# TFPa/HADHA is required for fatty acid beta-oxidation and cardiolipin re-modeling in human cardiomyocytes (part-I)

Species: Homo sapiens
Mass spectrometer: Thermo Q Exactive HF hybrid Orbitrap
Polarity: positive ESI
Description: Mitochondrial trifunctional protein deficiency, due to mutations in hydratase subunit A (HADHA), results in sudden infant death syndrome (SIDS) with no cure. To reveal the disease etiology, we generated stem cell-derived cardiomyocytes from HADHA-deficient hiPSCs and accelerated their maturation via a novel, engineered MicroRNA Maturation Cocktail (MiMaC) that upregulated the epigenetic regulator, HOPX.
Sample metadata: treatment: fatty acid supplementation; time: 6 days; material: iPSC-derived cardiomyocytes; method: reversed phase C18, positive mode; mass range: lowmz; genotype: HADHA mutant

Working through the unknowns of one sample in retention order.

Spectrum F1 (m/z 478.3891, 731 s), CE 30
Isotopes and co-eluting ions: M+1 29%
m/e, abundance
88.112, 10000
Best ion formula, uncertain: C29H52NO4+.
Peak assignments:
- 88.112: C5H14N+

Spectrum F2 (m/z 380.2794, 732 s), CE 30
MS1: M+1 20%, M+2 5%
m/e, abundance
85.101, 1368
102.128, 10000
Ion formula C22H38NO4+; adduct and structure open.
Peak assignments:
- 85.101: C6H13+
- 102.128: C6H16N+

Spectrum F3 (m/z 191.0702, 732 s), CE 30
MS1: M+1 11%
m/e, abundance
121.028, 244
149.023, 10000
Ion formula C11H11O3+; adduct and structure open.
Peak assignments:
- 149.023: C8H5O3+ (loss of C3H6)
Ranked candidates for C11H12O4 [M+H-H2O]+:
- 2-propoxycarbonylbenzoic acid, CCCOC(=O)c1ccccc1C(=O)O 40%
- not listed 60%

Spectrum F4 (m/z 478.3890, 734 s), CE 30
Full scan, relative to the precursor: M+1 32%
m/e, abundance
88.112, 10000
Best ion formula, uncertain: C29H52NO4+.
Peak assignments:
- 88.112: C5H14N+

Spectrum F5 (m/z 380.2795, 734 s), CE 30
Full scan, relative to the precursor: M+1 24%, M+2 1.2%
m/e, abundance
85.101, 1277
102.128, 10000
Best ion formula, uncertain: C22H38NO4+.
Peak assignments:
- 85.101: C6H13+
- 102.128: C6H16N+

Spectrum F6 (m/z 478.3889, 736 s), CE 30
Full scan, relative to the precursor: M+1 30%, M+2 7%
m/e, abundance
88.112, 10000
Ion formula C29H52NO4+; adduct and structure open. Class: Steroids and steroid derivatives. A better scan would help confirm this.
Peak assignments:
- 88.112: C5H14N+

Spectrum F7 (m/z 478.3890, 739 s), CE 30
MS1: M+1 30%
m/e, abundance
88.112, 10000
Best ion formula, uncertain: C29H52NO4+.
Peak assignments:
- 88.112: C5H14N+

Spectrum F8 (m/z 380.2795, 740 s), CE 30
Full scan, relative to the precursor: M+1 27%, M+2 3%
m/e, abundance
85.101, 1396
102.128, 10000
Best ion formula, uncertain: C22H38NO4+.
Peak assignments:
- 85.101: C6H13+
- 102.128: C6H16N+

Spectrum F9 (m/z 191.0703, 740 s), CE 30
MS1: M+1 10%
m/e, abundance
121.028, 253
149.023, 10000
Ion formula C11H11O3+; adduct and structure open.
Peak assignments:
- 149.023: C8H5O3+ (loss of C3H6)
Ranked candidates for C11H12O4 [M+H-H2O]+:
- 2-propoxycarbonylbenzoic acid, CCCOC(=O)c1ccccc1C(=O)O 40%
- not listed 60%

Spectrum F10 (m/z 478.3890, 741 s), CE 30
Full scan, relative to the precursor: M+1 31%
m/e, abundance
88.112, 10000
Best ion formula, uncertain: C29H52NO4+.
Peak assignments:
- 88.112: C5H14N+

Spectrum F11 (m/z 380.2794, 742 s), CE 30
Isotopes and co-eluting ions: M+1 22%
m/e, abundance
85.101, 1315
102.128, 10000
Best ion formula, uncertain: C22H38NO4+.
Peak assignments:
- 85.101: C6H13+
- 102.128: C6H16N+

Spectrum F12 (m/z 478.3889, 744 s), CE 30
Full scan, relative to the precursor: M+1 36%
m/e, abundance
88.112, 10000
Best ion formula, uncertain: C29H52NO4+.
Peak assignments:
- 88.112: C5H14N+

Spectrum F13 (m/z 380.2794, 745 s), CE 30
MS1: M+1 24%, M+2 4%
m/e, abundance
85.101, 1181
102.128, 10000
Best ion formula, uncertain: C22H38NO4+.
Peak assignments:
- 85.101: C6H13+
- 102.128: C6H16N+

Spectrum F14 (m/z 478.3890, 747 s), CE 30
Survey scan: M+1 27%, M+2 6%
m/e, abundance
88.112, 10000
Best ion formula, uncertain: C29H52NO4+.
Peak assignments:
- 88.112: C5H14N+

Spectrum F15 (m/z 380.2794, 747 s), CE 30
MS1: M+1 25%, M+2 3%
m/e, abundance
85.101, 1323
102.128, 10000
Best ion formula, uncertain: C22H38NO4+.
Peak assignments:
- 85.101: C6H13+
- 102.128: C6H16N+
